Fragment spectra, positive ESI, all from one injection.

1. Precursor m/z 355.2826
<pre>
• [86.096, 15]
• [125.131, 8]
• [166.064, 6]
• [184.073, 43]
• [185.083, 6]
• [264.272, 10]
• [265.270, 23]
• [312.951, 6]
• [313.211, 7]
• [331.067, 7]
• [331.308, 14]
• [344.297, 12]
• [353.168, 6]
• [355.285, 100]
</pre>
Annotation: No formula scored well. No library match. Eluted at 516 s.

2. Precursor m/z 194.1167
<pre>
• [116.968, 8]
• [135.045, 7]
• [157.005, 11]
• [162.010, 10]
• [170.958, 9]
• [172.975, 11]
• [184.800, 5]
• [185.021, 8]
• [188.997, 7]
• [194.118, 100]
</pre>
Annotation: Ion formula probably C11H16NO2+. A better scan would help confirm this. Eluted at 494 s.

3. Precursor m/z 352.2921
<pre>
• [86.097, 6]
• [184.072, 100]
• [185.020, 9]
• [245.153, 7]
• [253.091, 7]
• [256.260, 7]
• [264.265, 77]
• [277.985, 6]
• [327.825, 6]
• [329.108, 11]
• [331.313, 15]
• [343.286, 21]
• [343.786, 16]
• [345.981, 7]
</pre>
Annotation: No formula scored well. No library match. Eluted at 509 s.

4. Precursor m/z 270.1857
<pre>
• [144.084, 3]
• [172.112, 3] "C12H14N+ (loss of C6H10O)"
• [186.136, 7]
• [212.145, 8]
• [213.147, 5]
• [213.998, 4]
• [214.110, 5]
• [214.160, 53] "C15H20N+ (loss of C3H4O)"
• [215.160, 10]
• [238.974, 4]
• [239.950, 3]
• [246.980, 3]
• [262.046, 4]
• [270.185, 100] "C18H24NO+ (precursor)"
</pre>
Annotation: Ion formula probably C18H24NO+. (p = 0.60). Eluted at 480 s.

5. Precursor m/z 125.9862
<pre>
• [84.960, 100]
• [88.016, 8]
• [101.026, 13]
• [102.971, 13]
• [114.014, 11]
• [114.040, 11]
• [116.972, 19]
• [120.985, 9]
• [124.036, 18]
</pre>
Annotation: Likely inorganic or metal-containing ion. (p = 0.80). Eluted at 420 s.

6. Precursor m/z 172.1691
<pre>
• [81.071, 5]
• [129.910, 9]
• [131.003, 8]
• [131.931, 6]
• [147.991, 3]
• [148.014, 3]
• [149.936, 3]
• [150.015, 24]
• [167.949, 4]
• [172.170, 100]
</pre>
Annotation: Ion formula probably C10H22NO+. Eluted at 416 s.

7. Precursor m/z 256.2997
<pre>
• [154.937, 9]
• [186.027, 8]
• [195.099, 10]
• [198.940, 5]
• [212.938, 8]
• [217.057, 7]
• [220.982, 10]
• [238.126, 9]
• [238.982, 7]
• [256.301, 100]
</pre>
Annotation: Ion formula probably C17H38N+. Eluted at 464 s.

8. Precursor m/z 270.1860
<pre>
• [172.113, 4] "C12H14N+ (loss of C6H10O)"
• [183.105, 6]
• [184.112, 6] "C13H14N+ (loss of C5H10O)"
• [186.126, 4]
• [187.109, 3]
• [212.139, 7]
• [214.159, 60] "C15H20N+ (loss of C3H4O)"
• [214.210, 4]
• [215.160, 4]
• [227.873, 4]
• [247.990, 3]
• [248.150, 3]
• [259.848, 3]
• [270.187, 100] "C18H24NO+ (precursor)"
</pre>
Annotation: Likely formula C18H23NO ([M+H]+, ion C18H24NO+). (p = 0.83). Eluted at 479 s.

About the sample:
Mass spectrometer: maXis
Run type: blank
Project: CalTech murine model autism study
